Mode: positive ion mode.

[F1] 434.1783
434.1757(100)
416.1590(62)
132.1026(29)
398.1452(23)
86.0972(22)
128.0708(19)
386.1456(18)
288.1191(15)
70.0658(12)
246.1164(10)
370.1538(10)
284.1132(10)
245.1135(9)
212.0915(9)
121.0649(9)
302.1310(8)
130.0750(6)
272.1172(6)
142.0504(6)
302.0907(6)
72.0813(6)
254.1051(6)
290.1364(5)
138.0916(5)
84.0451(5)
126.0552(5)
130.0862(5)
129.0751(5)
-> Low-mass fragments fit 142.0504 C6H8NO3+, 138.0916 C8H12NO+, 132.1026 C6H14NO2+, 126.0552 C6H8NO2+, 86.0972 C5H12N+, 84.0451 C4H6NO+, 72.0813 C4H10N+, 70.0658 C4H8N+. RT 235 s.

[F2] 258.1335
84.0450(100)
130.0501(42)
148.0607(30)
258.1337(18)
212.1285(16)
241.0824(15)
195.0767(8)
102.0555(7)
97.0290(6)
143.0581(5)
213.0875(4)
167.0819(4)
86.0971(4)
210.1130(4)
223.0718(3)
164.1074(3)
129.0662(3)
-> C12H20NO5+; most likely C12H19NO5 as [M+H]+. No structure assigned. Likely class: Carboxylic acids and derivatives. Estimated probability 0.84. RT 236 s.
Fragment ions: m/z 258.1337 C12H20NO5+ precursor | m/z 212.1285 C11H18NO3+ (loss of CH2O2) | m/z 148.0607 C5H10NO4+ | m/z 130.0501 C5H8NO3+ | m/z 102.0555 C4H8NO2+ | m/z 97.0290 C5H5O2+ | m/z 84.0450 C4H6NO+
Candidates for C12H19NO5 [M+H]+, with the chance of each: 2-[[(E)-hept-2-enoyl]amino]pentanedioic acid, CCCCC=CC(=O)NC(CCC(=O)O)C(=O)O (0.08) | 2-(cyclohexanecarbonylamino)pentanedioic acid, O=C(O)CCC(NC(=O)C1CCCCC1)C(=O)O (0.08) | other (0.84)

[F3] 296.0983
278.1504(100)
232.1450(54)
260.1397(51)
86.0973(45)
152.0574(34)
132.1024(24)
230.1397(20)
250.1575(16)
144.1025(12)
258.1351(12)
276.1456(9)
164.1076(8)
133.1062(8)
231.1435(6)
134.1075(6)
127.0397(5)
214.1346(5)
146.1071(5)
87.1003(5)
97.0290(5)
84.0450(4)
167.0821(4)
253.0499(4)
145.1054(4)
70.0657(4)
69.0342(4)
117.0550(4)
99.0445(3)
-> Low-mass fragments fit 132.1024 C6H14NO2+, 127.0397 C6H7O3+, 86.0973 C5H12N+. RT 237 s.

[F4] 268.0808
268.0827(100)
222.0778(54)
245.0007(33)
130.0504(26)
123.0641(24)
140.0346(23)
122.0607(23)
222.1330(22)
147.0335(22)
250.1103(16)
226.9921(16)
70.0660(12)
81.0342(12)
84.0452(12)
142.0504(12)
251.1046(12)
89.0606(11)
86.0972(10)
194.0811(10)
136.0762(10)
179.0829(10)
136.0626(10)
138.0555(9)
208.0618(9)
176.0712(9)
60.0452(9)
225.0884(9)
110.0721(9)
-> Losses from the precursor: C2H4O2 to 208.0618, C2H2O3 to 194.0811. Low-mass fragments fit 142.0504 C6H8NO3+, 140.0346 C6H6NO3+, 138.0555 C7H8NO2+, 136.0762 C8H10NO+, 136.0626 C5H6N5+, 130.0504 C5H8NO3+, 122.0607 C7H8NO+, 110.0721 C5H8N3+, 89.0606 C4H9O2+, 86.0972 C5H12N+, 84.0452 C4H6NO+, 81.0342 C5H5O+, 70.0660 C4H8N+, 60.0452 C2H6NO+. RT 237 s.

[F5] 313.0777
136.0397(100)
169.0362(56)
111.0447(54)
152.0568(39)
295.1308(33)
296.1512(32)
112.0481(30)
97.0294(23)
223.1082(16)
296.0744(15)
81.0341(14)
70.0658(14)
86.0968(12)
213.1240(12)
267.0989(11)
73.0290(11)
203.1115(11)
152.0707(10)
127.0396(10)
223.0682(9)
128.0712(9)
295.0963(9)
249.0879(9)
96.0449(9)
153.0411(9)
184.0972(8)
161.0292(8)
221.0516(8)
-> Low-mass fragments fit 128.0712 C6H10NO2+, 111.0447 C6H7O2+, 97.0294 C5H5O2+, 96.0449 C5H6NO+, 86.0968 C5H12N+, 81.0341 C5H5O+, 73.0290 C3H5O2+, 70.0658 C4H8N+. Candidate ion formulas, none certain: C11H13N4O7+ 0.29. RT 237 s.

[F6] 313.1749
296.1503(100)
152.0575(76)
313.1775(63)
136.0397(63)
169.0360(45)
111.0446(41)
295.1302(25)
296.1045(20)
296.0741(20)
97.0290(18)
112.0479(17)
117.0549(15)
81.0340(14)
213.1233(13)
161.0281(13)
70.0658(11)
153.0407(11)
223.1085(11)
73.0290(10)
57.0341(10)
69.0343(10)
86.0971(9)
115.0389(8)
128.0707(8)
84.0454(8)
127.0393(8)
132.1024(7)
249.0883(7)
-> Losses from the precursor: NH3 to 296.1503. Low-mass fragments fit 132.1024 C6H14NO2+, 127.0393 C6H7O3+, 117.0549 C5H9O3+, 115.0389 C5H7O3+, 111.0446 C6H7O2+, 97.0290 C5H5O2+, 86.0971 C5H12N+, 84.0454 C4H6NO+, 81.0340 C5H5O+, 73.0290 C3H5O2+, 70.0658 C4H8N+, 69.0343 C4H5O+, 57.0341 C3H5O+. RT 239 s.

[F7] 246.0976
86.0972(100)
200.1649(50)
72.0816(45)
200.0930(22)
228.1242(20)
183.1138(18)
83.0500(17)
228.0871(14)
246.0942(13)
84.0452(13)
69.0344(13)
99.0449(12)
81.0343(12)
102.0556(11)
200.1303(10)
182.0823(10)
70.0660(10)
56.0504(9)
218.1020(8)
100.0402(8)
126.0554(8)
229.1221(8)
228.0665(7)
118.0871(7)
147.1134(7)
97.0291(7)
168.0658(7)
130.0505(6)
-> C10H16NO6+; most likely C10H15NO6 as [M+H]+. No structure assigned. Estimated probability 0.86. RT 241 s.
Fragment ions: m/z 228.0871 C10H14NO5+ (loss of H2O) | m/z 200.0930 C9H14NO4+ (loss of CH2O2) | m/z 182.0823 C9H12NO3+ (loss of CH2O2 + H2O) | m/z 168.0658 C8H10NO3+ (loss of C2H6O3) | m/z 130.0505 C5H8NO3+ | m/z 126.0554 C6H8NO2+ | m/z 118.0871 C5H12NO2+ | m/z 102.0556 C4H8NO2+ | m/z 100.0402 C4H6NO2+ | m/z 99.0449 C5H7O2+ | m/z 97.0291 C5H5O2+ | m/z 86.0972 C5H12N+ | m/z 84.0452 C4H6NO+ | m/z 83.0500 C5H7O+ | m/z 81.0343 C5H5O+ | m/z 72.0816 C4H10N+ | m/z 70.0660 C4H8N+ | m/z 69.0344 C4H5O+ | m/z 56.0504 C3H6N+

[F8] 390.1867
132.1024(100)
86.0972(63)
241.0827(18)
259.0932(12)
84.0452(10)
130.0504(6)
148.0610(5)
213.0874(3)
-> [M+H]+ of C16H27N3O8; a weak lead is Glu-Glu-Ile, CCC(C)C(NC(=O)C(CCC(=O)O)NC(=O)C(N)CCC(=O)O)C(=O)O or something close to it. Estimated probability 0.50. RT 242 s.
Fragment ions: m/z 259.0932 C10H15N2O6+ | m/z 241.0827 C10H13N2O5+ | m/z 148.0610 C5H10NO4+ | m/z 132.1024 C6H14NO2+ | m/z 130.0504 C5H8NO3+ | m/z 86.0972 C5H12N+ | m/z 84.0452 C4H6NO+
Candidates for C16H27N3O8 [M+H]+, with the chance of each: Glu-Glu-Ile, CCC(C)C(NC(=O)C(CCC(=O)O)NC(=O)C(N)CCC(=O)O)C(=O)O (0.30) | Glu-Glu-Leu, CC(C)CC(NC(=O)C(CCC(=O)O)NC(=O)C(N)CCC(=O)O)C(=O)O (0.10) | Glu-Ile-Glu, CCC(C)C(NC(=O)C(N)CCC(=O)O)C(=O)NC(CCC(=O)O)C(=O)O (0.03) | other (0.57)

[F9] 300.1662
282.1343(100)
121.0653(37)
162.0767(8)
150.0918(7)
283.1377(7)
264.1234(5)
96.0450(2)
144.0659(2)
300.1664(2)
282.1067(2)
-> Not annotated. RT 245 s.

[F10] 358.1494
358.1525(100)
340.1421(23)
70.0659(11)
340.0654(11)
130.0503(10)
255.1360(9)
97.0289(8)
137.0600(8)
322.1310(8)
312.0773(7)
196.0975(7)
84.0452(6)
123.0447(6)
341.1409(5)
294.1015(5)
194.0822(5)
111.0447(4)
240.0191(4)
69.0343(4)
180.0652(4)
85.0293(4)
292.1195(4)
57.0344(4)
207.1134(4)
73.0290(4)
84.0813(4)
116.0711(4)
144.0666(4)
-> C16H24NO8+; most likely C16H23NO8 as [M+H]+. No structure assigned. Estimated probability 0.72. RT 249 s.
Fragment ions: m/z 358.1525 C16H24NO8+ precursor | m/z 322.1310 C16H20NO6+ (loss of 2 H2O) | m/z 292.1195 C15H18NO5+ (loss of CH6O3) | m/z 196.0975 C10H14NO3+ | m/z 194.0822 C10H12NO3+ | m/z 144.0666 C6H10NO3+ | m/z 137.0600 C8H9O2+ | m/z 130.0503 C5H8NO3+ | m/z 123.0447 C7H7O2+ | m/z 116.0711 C5H10NO2+ | m/z 111.0447 C6H7O2+ | m/z 97.0289 C5H5O2+ | m/z 85.0293 C4H5O2+ | m/z 84.0813 C5H10N+ | m/z 84.0452 C4H6NO+ | m/z 73.0290 C3H5O2+ | m/z 70.0659 C4H8N+ | m/z 69.0343 C4H5O+ | m/z 57.0344 C3H5O+

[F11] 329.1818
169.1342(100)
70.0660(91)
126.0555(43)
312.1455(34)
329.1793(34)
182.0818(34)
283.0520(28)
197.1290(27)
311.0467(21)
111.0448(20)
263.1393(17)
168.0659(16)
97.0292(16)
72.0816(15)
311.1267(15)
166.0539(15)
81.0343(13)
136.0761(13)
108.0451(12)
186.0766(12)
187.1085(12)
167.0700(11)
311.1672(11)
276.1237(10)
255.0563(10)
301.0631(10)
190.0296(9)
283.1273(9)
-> Candidate ion formulas, none certain: C14H25N4O5+ 0.80. Top candidate: [M+H]+ of C14H24N4O5. Under C14H25N4O5+: main product ions: 197.1290 C10H17N2O2+, 187.1085 C8H15N2O3+, 186.0766 C8H12NO4+, 182.0818 C9H12NO3+, 169.1342 C9H17N2O+, 168.0659 C8H10NO3+, 136.0761 C8H10NO+, 126.0555 C6H8NO2+, 111.0448 C6H7O2+, 108.0451 C6H6NO+, 97.0292 C5H5O2+, 81.0343 C5H5O+, 72.0816 C4H10N+, 70.0660 C4H8N+. RT 250 s.

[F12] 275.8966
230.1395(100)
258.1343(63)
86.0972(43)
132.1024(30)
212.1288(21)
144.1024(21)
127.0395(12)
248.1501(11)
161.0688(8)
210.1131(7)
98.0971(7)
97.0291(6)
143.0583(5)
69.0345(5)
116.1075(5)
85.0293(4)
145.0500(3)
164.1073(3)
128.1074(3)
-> No annotation. RT 251 s.

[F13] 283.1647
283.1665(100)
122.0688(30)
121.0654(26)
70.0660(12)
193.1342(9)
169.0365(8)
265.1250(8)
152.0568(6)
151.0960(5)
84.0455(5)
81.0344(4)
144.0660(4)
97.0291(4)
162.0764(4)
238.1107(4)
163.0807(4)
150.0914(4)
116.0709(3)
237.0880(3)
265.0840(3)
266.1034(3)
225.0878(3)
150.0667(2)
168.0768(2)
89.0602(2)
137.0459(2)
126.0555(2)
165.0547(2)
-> Low-mass fragments fit 144.0660 C6H10NO3+, 126.0555 C6H8NO2+, 121.0654 C8H9O+, 116.0709 C5H10NO2+, 97.0291 C5H5O2+, 89.0602 C4H9O2+, 81.0344 C5H5O+, 70.0660 C4H8N+. Candidate ion formulas, none certain: C14H23N2O4+ 0.20. RT 252 s.

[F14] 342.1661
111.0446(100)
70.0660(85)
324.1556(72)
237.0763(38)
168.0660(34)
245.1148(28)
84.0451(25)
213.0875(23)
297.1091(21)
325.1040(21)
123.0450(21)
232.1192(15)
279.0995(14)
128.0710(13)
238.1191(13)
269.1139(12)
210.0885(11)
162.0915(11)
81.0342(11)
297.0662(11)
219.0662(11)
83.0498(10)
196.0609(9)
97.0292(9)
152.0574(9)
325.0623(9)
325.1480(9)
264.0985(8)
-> Losses from the precursor: C2H7N to 297.1091. Low-mass fragments fit 168.0660 C8H10NO3+, 128.0710 C6H10NO2+, 123.0450 C7H7O2+, 111.0446 C6H7O2+, 97.0292 C5H5O2+, 84.0451 C4H6NO+, 83.0498 C5H7O+, 81.0342 C5H5O+, 70.0660 C4H8N+. RT 255 s.

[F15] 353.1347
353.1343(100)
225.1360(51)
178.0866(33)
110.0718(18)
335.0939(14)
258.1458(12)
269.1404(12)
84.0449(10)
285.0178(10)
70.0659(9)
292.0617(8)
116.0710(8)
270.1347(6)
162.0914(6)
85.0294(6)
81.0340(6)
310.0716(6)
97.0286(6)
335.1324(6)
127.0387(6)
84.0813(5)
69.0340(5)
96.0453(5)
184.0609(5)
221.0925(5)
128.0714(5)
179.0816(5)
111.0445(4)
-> Low-mass fragments fit 128.0714 C6H10NO2+, 116.0710 C5H10NO2+, 111.0445 C6H7O2+, 110.0718 C5H8N3+, 97.0286 C5H5O2+, 96.0453 C5H6NO+, 85.0294 C4H5O2+, 84.0813 C5H10N+, 84.0449 C4H6NO+, 81.0340 C5H5O+, 70.0659 C4H8N+, 69.0340 C4H5O+. RT 256 s.

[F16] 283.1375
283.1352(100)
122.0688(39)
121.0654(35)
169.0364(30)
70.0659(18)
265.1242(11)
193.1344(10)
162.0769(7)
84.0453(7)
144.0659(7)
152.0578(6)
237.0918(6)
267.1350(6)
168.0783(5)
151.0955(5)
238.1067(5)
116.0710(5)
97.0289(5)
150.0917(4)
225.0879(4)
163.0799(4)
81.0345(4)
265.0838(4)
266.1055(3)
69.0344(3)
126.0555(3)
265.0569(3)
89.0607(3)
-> Losses from the precursor: C5H8O4 to 151.0955. Low-mass fragments fit 162.0769 C6H12NO4+, 144.0659 C6H10NO3+, 126.0555 C6H8NO2+, 121.0654 C8H9O+, 116.0710 C5H10NO2+, 97.0289 C5H5O2+, 89.0607 C4H9O2+, 84.0453 C4H6NO+, 81.0345 C5H5O+, 70.0659 C4H8N+, 69.0344 C4H5O+. Candidate ion formulas, none certain: C10H20N4NaO4+ 0.09. RT 258 s.

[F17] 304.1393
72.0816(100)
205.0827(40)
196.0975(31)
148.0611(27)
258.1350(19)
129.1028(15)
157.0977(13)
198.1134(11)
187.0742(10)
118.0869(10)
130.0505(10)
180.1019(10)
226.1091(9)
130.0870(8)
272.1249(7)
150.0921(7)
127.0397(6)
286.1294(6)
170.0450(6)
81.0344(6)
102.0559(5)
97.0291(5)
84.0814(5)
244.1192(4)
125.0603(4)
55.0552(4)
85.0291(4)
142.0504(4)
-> C13H22NO7+; most likely C13H21NO7 as [M+H]+. No structure assigned. Likely class: Carboxylic acids and derivatives. Estimated probability 0.85. RT 260 s.
Fragment ions: m/z 286.1294 C13H20NO6+ (loss of H2O) | m/z 258.1350 C12H20NO5+ (loss of CH2O2) | m/z 244.1192 C11H18NO5+ (loss of C2H4O2) | m/z 226.1091 C11H16NO4+ (loss of C2H6O3) | m/z 198.1134 C10H16NO3+ | m/z 196.0975 C10H14NO3+ | m/z 180.1019 C10H14NO2+ | m/z 170.0450 C7H8NO4+ | m/z 150.0921 C9H12NO+ | m/z 148.0611 C5H10NO4+ | m/z 130.0870 C6H12NO2+ | m/z 130.0505 C5H8NO3+ | m/z 127.0397 C6H7O3+ | m/z 125.0603 C7H9O2+ | m/z 118.0869 C5H12NO2+ | m/z 102.0559 C4H8NO2+ | m/z 97.0291 C5H5O2+ | m/z 84.0814 C5H10N+ | m/z 81.0344 C5H5O+ | m/z 72.0816 C4H10N+ | m/z 55.0552 C4H7+

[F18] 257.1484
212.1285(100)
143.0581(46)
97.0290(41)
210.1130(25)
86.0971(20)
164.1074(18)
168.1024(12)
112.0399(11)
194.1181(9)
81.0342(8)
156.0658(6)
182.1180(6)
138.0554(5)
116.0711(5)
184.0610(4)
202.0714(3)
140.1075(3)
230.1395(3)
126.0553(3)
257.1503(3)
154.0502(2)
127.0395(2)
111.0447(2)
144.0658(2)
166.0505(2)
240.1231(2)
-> Ion formula probably C12H21N2O4+. This ion alone may not settle the call. Estimated probability 0.50. RT 261 s.
Fragment ions: m/z 257.1503 C12H21N2O4+ precursor | m/z 212.1285 C11H18NO3+ (loss of CH3NO) | m/z 210.1130 C11H16NO3+ (loss of CH5NO) | m/z 194.1181 C11H16NO2+ (loss of CH5NO2) | m/z 184.0610 C8H10NO4+ (loss of C4H11N) | m/z 182.1180 C10H16NO2+ (loss of C2H5NO2) | m/z 168.1024 C9H14NO2+ (loss of C3H7NO2) | m/z 164.1074 C10H14NO+ (loss of C2H7NO3) | m/z 156.0658 C7H10NO3+ | m/z 138.0554 C7H8NO2+ | m/z 116.0711 C5H10NO2+ | m/z 112.0399 C5H6NO2+ | m/z 97.0290 C5H5O2+ | m/z 86.0971 C5H12N+ | m/z 81.0342 C5H5O+

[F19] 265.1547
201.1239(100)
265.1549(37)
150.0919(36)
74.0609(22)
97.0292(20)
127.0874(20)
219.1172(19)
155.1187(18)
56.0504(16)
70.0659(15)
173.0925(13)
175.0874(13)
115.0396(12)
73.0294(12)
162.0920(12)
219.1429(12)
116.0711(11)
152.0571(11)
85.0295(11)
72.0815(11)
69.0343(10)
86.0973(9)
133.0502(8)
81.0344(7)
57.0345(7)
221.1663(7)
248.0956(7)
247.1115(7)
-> Ion formula probably C14H21N2O3+. Estimated probability 0.73. RT 262 s.
Fragment ions: m/z 265.1549 C14H21N2O3+ precursor | m/z 221.1663 C13H21N2O+ (loss of CO2) | m/z 201.1239 C9H17N2O3+ (loss of C5H4) | m/z 175.0874 C10H11N2O+ (loss of C4H10O2) | m/z 173.0925 C7H13N2O3+ (loss of C7H8) | m/z 162.0920 C10H12NO+ | m/z 155.1187 C8H15N2O+ | m/z 150.0919 C9H12NO+ | m/z 127.0874 C6H11N2O+ | m/z 116.0711 C5H10NO2+ | m/z 115.0396 C5H7O3+ | m/z 97.0292 C5H5O2+ | m/z 86.0973 C5H12N+ | m/z 85.0295 C4H5O2+ | m/z 81.0344 C5H5O+ | m/z 74.0609 C3H8NO+ | m/z 73.0294 C3H5O2+ | m/z 72.0815 C4H10N+ | m/z 70.0659 C4H8N+ | m/z 69.0343 C4H5O+ | m/z 57.0345 C3H5O+ | m/z 56.0504 C3H6N+

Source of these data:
Source given for the study: cereal vinegar sediment (food)
Acquired on: Q Exactive HF-X
This injection: extract: 80% methanol; method: positive mode, HSS T3, Q Exactive HF-X; material: cereal vinegar sediment
Dataset: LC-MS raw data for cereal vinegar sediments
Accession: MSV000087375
